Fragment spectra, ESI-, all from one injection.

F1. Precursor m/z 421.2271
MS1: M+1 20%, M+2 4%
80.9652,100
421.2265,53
C20H37O7S-; most likely C20H38O7S as [M-H]-. No structure assigned. Class: Fatty Acyls. Retention 14.8 min. Collision energy 30.
Possible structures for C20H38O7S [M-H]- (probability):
  0.41 Docusate, CCCCC(CC)COC(=O)CC(C(=O)OCC(CC)CCCC)S(=O)(=O)O
  0.12 1,4-dioctoxy-1,4-dioxobutane-2-sulfonic acid, CCCCCCCCOC(=O)CC(C(=O)OCCCCCCCC)S(=O)(=O)O
  0.05 CCC(C)CCC(C)OC(=O)CC(C(=O)OC(C)CCC(C)CC)S(=O)(=O)O
  0.04 1,4-di(octan-3-yloxy)-1,4-dioxobutane-2-sulfonic acid, CCCCCC(CC)OC(=O)CC(C(=O)OC(CC)CCCCC)S(=O)(=O)O
  0.38 not listed
Peak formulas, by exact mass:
  80.9652 HO3S-
  421.2265 precursor

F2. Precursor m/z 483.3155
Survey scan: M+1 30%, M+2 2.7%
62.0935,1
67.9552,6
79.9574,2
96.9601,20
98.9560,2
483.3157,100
Best ion formula, uncertain: C27H47O5S-. Retention 15.0 min. Collision energy 30.
Possible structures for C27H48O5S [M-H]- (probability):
  0.12 CC(C)CCCC(C)C1CCC2C3CCC4CC(O)(OS(=O)(=O)O)CCC4(C)C3CCC12C
  0.04 CC(C)CCCC(C)C1CCC2C3CC(OS(=O)(=O)O)C4CC(O)CCC4(C)C3CCC12C
  0.04 CC(C)CCCC(C)C1CCC2C3CCC4CC(O)CC(OS(=O)(=O)O)C4(C)C3CCC12C
  0.03 CC(C)CCCC(C)C1CCC2C3CCC4CC(OS(=O)(=O)O)C(O)CC4(C)C3CCC12C
  0.03 CC(C)CCCC(C)C1CCC2C3CC(O)C4CC(OS(=O)(=O)O)CCC4(C)C3CCC12C
  0.74 not listed
Peak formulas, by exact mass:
  96.9601 HO4S-
  483.3157 precursor

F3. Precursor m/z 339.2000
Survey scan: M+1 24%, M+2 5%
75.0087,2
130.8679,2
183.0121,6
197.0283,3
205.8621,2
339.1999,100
C19H31O3S-; most likely C19H32O3S as [M-H]-. No structure assigned. This scan alone may not settle the call. Retention 15.3 min. Collision energy 30.
Possible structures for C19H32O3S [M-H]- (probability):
  0.09 4-tridecan-6-ylbenzenesulfonic acid, CCCCCCCC(CCCCC)c1ccc(S(=O)(=O)O)cc1
  0.03 4-tridecylbenzenesulfonic acid, CCCCCCCCCCCCCc1ccc(S(=O)(=O)O)cc1
  0.88 not listed
Peak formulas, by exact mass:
  75.0087 C2H3O3-
  183.0121 C8H7O3S-
  197.0283 C9H9O3S-
  339.1999 precursor

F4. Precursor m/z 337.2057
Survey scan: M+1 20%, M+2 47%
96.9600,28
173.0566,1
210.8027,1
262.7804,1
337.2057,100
Best ion formula, uncertain: C16H33O5S-. This scan alone may not settle the call. Retention 15.4 min. Collision energy 30.
Peak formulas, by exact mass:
  96.9600 HO4S-
  337.2057 precursor

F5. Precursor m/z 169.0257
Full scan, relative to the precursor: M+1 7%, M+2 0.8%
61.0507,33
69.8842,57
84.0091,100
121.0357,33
Ion formula C6H5N2O4-; adduct and structure open. Some main peaks are unassigned, so the spectrum may be mixed. Retention 15.5 min. Collision energy 30.

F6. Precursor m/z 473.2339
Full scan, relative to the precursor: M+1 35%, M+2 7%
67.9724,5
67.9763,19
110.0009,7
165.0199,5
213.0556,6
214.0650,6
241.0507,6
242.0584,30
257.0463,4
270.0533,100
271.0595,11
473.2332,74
C30H33O5-; most likely C30H34O5 as [M-H]-. No structure assigned. Retention 15.8 min. Collision energy 30.
Possible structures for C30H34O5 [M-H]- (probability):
  0.05 Psidial A, C=C1CCC2C(c3ccccc3)c3c(O)c(C=O)c(O)c(C=O)c3OC2(C)CCC2C1CC2(C)C
  0.05 Guajadial B, CC1=CCC(C)(C)C=CCC2(C)Oc3c(C=O)c(O)c(C=O)c(O)c3C(c3ccccc3)C2CC1
  0.05 CC1=CCCC2(C)C(c3ccccc3)c3c(O)c(C=O)c(O)c(C=O)c3OC2C2C(CC1)C2(C)C
  0.05 Psiguadial A, CC1CCC2C(C3C4(C)CCC13Oc1c(C=O)c(O)c(C=O)c(O)c1C4c1ccccc1)C2(C)C
  0.04 CC(C)C1CCC(C)C2CC3C(c4ccccc4)c4c(O)c(C=O)c(O)c(C=O)c4OC3(C)C=C12
  0.76 not listed
Peak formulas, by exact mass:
  165.0199 C8H5O4-
  213.0556 C13H9O3-
  241.0507 C14H9O4-
  242.0584 C14H10O4-•
  270.0533 C15H10O5-•
  473.2332 precursor

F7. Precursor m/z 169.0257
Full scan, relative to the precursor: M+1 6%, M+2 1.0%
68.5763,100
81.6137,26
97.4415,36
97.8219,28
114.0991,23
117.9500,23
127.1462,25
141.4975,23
Best ion formula, uncertain: C6H5N2O4-. Some main peaks are unassigned, so the spectrum may be mixed. Retention 17.7 min. Collision energy 30.

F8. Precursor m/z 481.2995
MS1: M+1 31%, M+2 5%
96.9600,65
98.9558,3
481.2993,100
Tentatively larsucosterol, CC(CCCC(C)(C)O)C1CCC2C3CC=C4CC(OS(=O)(=O)O)CCC4(C)C3CCC12C or a related isomer (C27H46O5S, [M-H]-). Retention 18.0 min. Collision energy 30.
Possible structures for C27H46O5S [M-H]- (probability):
  0.23 larsucosterol, CC(CCCC(C)(C)O)C1CCC2C3CC=C4CC(OS(=O)(=O)O)CCC4(C)C3CCC12C
  0.15 CC(C)CCCC(C)C1CCC2C3CC4OC45CC(OS(=O)(=O)O)CCC5(C)C3CCC12C
  0.12 hydroxycholesterol 24-sulfate, CC(C)C(CCC(C)C1CCC2C3CC=C4CC(O)CCC4(C)C3CCC12C)OS(=O)(=O)O
  0.06 hydroxycholesterol 3-sulfate, CC(C)C(O)CCC(C)C1CCC2C3CC=C4CC(OS(=O)(=O)O)CCC4(C)C3CCC12C
  0.44 not listed
Peak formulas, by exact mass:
  96.9600 HO4S-
  481.2993 precursor

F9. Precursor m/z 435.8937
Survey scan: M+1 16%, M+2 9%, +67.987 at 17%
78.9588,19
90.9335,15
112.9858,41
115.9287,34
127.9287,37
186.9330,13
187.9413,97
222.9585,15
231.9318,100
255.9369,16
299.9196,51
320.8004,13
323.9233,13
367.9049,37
Likely inorganic or metal-containing ion. Retention 18.1 min. Collision energy 30.

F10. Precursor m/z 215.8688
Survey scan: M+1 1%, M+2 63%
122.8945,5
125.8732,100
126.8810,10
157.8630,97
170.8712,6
Likely inorganic or metal-containing ion. Retention 18.1 min. Collision energy 30.

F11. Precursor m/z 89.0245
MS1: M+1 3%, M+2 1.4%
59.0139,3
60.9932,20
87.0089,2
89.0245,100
Likely Dihydroxyacetone, O=C(CO)CO or a close isomer (C3H6O3, [M-H]-). Retention 20.0 min. Collision energy 30.
Possible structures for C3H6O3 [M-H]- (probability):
  0.26 Dihydroxyacetone, O=C(CO)CO
  0.15 Lactic acid, CC(O)C(=O)O
  0.07 3-hydroxypropionic acid, O=C(O)CCO
  0.52 not listed
Peak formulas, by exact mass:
  59.0139 C2H3O2- (loss of CH2O)
  60.9932 CHO3- (loss of C2H4)
  89.0245 precursor

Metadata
MS platform: Thermo Scientific Q Exactive Plus
